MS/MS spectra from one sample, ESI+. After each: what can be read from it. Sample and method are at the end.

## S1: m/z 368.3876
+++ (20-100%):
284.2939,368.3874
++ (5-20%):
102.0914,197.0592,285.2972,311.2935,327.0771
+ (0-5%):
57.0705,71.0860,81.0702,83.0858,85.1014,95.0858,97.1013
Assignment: Ion C24H50NO+, likely [M+H]+ of C24H49NO; structure open. Estimated probability 0.85. Retention 7.3 min.
Possible structures for C24H49NO [M+H]+ (probability): 0.10 N-hexyloctadecanamide, CCCCCCCCCCCCCCCCCC(=O)NCCCCCC | 0.90 not listed
Peak assignments: 102.0914 C5H12NO+ | 284.2939 C18H38NO+ (C6H12 lost) | 368.3874 C24H50NO+ (precursor)

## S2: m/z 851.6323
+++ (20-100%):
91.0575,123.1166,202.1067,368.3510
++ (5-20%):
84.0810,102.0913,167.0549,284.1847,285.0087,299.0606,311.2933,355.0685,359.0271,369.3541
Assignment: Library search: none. Formula: undetermined. Small ions: 102.0913 C5H12NO+, 84.0810 C5H10N+. Retention 7.4 min.

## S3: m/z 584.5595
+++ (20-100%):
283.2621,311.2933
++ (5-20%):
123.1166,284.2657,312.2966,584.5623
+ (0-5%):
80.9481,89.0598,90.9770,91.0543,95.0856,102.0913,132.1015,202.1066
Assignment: Tentatively 2-hexadecanoyloxypropyl heptadecanoate, CCCCCCCCCCCCCCCCC(=O)OCC(C)OC(=O)CCCCCCCCCCCCCCC or a related isomer (C36H70O4, [M+NH4]+). Estimated probability 0.51. Retention 7.3 min.
Peak assignments: 283.2621 C18H35O2+ | 311.2933 C20H39O2+ | 584.5623 C36H74NO4+ (precursor)

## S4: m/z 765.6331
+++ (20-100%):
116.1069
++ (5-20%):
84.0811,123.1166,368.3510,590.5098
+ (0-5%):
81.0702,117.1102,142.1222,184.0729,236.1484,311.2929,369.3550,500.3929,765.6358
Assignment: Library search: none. Formula: undetermined. Small ions: 116.1069 C6H14NO+, 84.0811 C5H10N+. Retention 7.4 min.

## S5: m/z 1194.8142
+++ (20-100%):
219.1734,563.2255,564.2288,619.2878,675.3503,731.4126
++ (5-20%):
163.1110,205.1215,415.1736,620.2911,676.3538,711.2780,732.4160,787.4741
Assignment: Best ion formula, uncertain: C73H112NO12+. Retention 7.4 min.

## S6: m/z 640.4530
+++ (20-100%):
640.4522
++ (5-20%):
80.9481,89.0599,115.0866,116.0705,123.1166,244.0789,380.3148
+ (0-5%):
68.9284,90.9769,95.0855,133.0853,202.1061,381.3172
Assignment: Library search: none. Formula: undetermined. Small ions: 116.0705 C5H10NO2+, 115.0866 C5H11N2O+, 95.0855 C7H11+, 89.0599 C4H9O2+. Retention 7.4 min.

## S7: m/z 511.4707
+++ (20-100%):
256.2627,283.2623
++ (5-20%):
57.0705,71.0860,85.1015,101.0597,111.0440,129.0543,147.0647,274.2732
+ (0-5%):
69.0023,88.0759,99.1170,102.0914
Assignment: The ion is C32H63O4+. Class: Fatty Acyls. A better scan would help confirm this. Estimated probability 0.93. Retention 7.4 min.
Peak assignments: 57.0705 C4H9+ | 71.0860 C5H11+ | 85.1015 C6H13+ | 101.0597 C5H9O2+ | 111.0440 C6H7O2+ | 129.0543 C6H9O3+ | 147.0647 C6H11O4+ | 283.2623 C18H35O2+

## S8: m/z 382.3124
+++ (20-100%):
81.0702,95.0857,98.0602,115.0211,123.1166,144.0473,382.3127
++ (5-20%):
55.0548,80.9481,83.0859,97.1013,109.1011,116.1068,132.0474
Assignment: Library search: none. Tentative formulas, best first: C23H44NOS+ (score 0.43, explains 88%). Small ions: 116.1068 C6H14NO+, 109.1011 C8H13+, 98.0602 C5H8NO+, 97.1013 C7H13+, 95.0857 C7H11+, 83.0859 C6H11+, 81.0702 C6H9+, 55.0548 C4H7+. Retention 7.4 min.

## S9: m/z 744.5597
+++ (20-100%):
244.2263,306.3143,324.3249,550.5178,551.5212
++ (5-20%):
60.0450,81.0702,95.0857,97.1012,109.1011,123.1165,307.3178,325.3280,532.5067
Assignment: Ion C41H78NO10+, likely [M+H]+ of C41H77NO10; structure open. Estimated probability 0.90. Retention 7.4 min.
Possible structures for C41H77NO10 [M+H]+ (probability): 0.30 CCCCCCCCCCCCC(O)C(=O)NC(COC1OC(C(=O)O)C(O)C(O)C1O)C(O)CCCCCCCCCC1CC1CCCCCC | 0.70 not listed
Peak assignments: 60.0450 C2H6NO+ | 81.0702 C6H9+ | 95.0857 C7H11+ | 97.1012 C7H13+ | 109.1011 C8H13+ | 244.2263 C14H30NO2+ | 306.3143 C21H40N+ | 324.3249 C21H42NO+ | 532.5067 C35H66NO2+ | 550.5178 C35H68NO3+

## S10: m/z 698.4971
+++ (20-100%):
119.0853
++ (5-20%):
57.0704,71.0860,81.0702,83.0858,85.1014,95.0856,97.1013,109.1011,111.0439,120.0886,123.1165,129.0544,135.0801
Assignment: Tentatively CCCCCCCCCCCCCCCCCC(=O)OCC(O)C1OC(c2ccc(C)c(C)c2)OC2COC(c3ccc(C)c(C)c3)OC21 or a related isomer (C42H64O7, [M+NH4]+). A better scan would help confirm this. Estimated probability 0.51. Retention 7.4 min.
Possible structures for C42H64O7 [M+NH4]+ (probability): 0.51 CCCCCCCCCCCCCCCCCC(=O)OCC(O)C1OC(c2ccc(C)c(C)c2)OC2COC(c3ccc(C)c(C)c3)OC21 | 0.49 not listed
Peak assignments: 57.0704 C4H9+ | 71.0860 C5H11+ | 81.0702 C6H9+ | 83.0858 C6H11+ | 85.1014 C6H13+ | 95.0856 C7H11+ | 97.1013 C7H13+ | 109.1011 C8H13+ | 111.0439 C6H7O2+ | 119.0853 C9H11+ | 129.0544 C6H9O3+ | 135.0801 C9H11O+

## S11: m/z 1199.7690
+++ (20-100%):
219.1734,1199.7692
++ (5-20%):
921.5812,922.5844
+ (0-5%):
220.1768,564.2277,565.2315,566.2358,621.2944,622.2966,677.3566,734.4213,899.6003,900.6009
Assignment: [M+Na]+ of C73H108O12, probably Antioxidant 1010, CC(C)(C)c1cc(CCC(=O)OCC(COC(=O)CCc2cc(C(C)(C)C)c(O)c(C(C)(C)C)c2)(COC(=O)CCc2cc(C(C)(C)C)c(O)c(C(C)(C)C)c2)COC(=O)CCc2cc(C(C)(C)C)c(O)c(C(C)(C)C)c2)cc(C(C)(C)C)c1O. Estimated probability 0.72. Retention 7.4 min.
Possible structures for C73H108O12 [M+Na]+ (probability): 0.72 Antioxidant 1010, CC(C)(C)c1cc(CCC(=O)OCC(COC(=O)CCc2cc(C(C)(C)C)c(O)c(C(C)(C)C)c2)(COC(=O)CCc2cc(C(C)(C)C)c(O)c(C(C)(C)C)c2)COC(=O)CCc2cc(C(C)(C)C)c(O)c(C(C)(C)C)c2)cc(C(C)(C)C)c1O | 0.28 not listed
Peak assignments: 219.1734 C15H23O+ | 921.5812 C56H82NaO9+ | 1199.7692 C73H108NaO12+ (precursor)

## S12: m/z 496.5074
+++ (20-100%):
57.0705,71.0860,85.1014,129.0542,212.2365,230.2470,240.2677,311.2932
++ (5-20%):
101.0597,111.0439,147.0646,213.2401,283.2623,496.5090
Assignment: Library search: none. Tentative formulas, best first: C32H66NO2+ (score 0.83, explains 80%). If right, neutral C32H65NO2, [M+H]+. Under C32H66NO2+: fragment formulas: 311.2932 C20H39O2+, 283.2623 C18H35O2+, 240.2677 C16H34N+, 230.2470 C14H32NO+, 212.2365 C14H30N+, 101.0597 C5H9O2+, 85.1014 C6H13+, 71.0860 C5H11+, 57.0705 C4H9+. Retention 7.3 min.

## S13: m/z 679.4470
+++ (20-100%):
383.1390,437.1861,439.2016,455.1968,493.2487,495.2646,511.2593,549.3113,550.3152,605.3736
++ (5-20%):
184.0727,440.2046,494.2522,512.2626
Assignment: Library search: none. Formula: undetermined. Retention 7.3 min.

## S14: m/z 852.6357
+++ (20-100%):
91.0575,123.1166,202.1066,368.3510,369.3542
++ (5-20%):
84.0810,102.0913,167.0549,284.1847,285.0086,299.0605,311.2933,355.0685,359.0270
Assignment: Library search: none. Formula: undetermined. Small ions: 102.0913 C5H12NO+, 84.0810 C5H10N+. Retention 7.4 min.

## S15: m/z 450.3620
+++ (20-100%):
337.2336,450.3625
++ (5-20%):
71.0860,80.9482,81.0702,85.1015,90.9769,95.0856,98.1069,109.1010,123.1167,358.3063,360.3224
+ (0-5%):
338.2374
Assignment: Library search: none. Formula: undetermined. Small ions: 109.1010 C8H13+, 95.0856 C7H11+, 85.1015 C6H13+, 81.0702 C6H9+, 71.0860 C5H11+. Retention 7.4 min.

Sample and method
Species: Mus musculus
Mass spectrometer: Q Exactive Plus
Study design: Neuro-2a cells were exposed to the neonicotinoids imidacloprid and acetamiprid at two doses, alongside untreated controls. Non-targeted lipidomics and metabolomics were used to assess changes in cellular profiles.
Sample: strain: Neuro-2a; treatment: acetamiprid; material: cells
Title: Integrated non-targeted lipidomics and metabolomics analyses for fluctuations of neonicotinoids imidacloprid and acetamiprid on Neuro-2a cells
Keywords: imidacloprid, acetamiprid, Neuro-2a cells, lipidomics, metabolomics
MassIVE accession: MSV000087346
